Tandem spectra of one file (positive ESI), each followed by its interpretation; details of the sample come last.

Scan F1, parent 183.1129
80.0508 11
97.0779 6
108.0448 54 C6H6NO+ loss of C3H9NO
121.0514 4
122.0587 10
124.0620 16
125.0701 58 C6H9N2O+ loss of C3H6O
126.0578 6
136.0389 7
136.0751 6 C8H10NO+ loss of CH5NO
137.0712 13 C7H9N2O+ loss of C2H6O
138.0780 8
139.0875 8 C7H11N2O+ loss of C2H4O
149.0728 9
150.0504 4
150.0774 15
151.0841 7
153.0658 100 C7H9N2O2+ loss of C2H6
154.0682 10
165.0660 10
166.0740 10
168.0893 83 C8H12N2O2+•
169.0933 9
Call: Likely formula C9H14N2O2 ([M+H]+, ion C9H15N2O2+). (p = 0.80). Retention time: 0.4 min.

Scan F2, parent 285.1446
138.0543 12 C7H8NO2+ loss of C6H13NO3
149.0721 8
161.0707 4
177.1053 4
179.0813 5 C9H11N2O2+ loss of C4H10O3
195.0747 8
195.1147 7
197.0916 100 C9H13N2O3+ loss of C4H8O2
198.0966 9
224.1156 9
225.1242 10 C11H17N2O3+ loss of C2H4O2
226.1301 32
227.1377 5
239.1041 11
241.0821 84 C10H13N2O5+ loss of C3H8
242.0867 13
270.1208 28 C12H18N2O5+•
271.1216 6
285.1435 65 precursor
Call: [M+H]+ of C13H20N2O5, probably Palythene, CC=CNC1=C(OC)C(=NCC(=O)O)CC(O)(CO)C1. Class: Carboxylic acids and derivatives. This scan alone may not settle the call. (p = 0.81). Retention time: 0.5 min.
Structure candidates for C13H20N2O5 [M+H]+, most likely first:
  Palythene, CC=CNC1=C(OC)C(=NCC(=O)O)CC(O)(CO)C1 (0.81)
  not listed (0.19)

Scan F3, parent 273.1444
152.0695 5
158.0800 5
163.0872 7 C9H11N2O+ loss of C3H10O4
165.1027 15 C9H13N2O+ loss of C3H8O4
167.0844 4
168.0671 6
172.0968 12 C8H14NO3+ loss of C4H7NO2
178.1089 4
181.0972 4 C9H13N2O2+ loss of C3H8O3
183.1118 16
185.0947 12
186.0998 6
199.1076 23 C9H15N2O3+ loss of C3H6O2
212.1157 9
213.1225 11
214.1315 100
215.1348 14
227.1053 5
258.1217 32 C11H18N2O5+•
259.1265 5
273.1446 55 precursor
Call: Tentatively CCNC1=C(OC)C(=NCC(=O)O)CC(O)(CO)C1 (C12H20N2O5, [M+H]+). Class: Carboxylic acids and derivatives. (p = 0.56). Retention time: 0.3 min.
Structure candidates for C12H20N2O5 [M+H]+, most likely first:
  CCNC1=C(OC)C(=NCC(=O)O)CC(O)(CO)C1 (0.56)
  not listed (0.44)

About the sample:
Source given for the study: food metagenome
Instrument: maXis
Study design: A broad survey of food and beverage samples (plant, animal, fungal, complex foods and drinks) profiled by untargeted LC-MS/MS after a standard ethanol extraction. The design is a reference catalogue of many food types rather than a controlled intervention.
Extract: ethanol-water (19:1)
Food category: food_source_NOS
Setting: solid material, frozen
Material: Seaweed_cooked_NS_as_to_fat_added_in_cooking
Method: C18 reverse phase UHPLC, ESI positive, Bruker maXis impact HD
Dataset: GFOP - Food - Beverage - Data set 1
Accession: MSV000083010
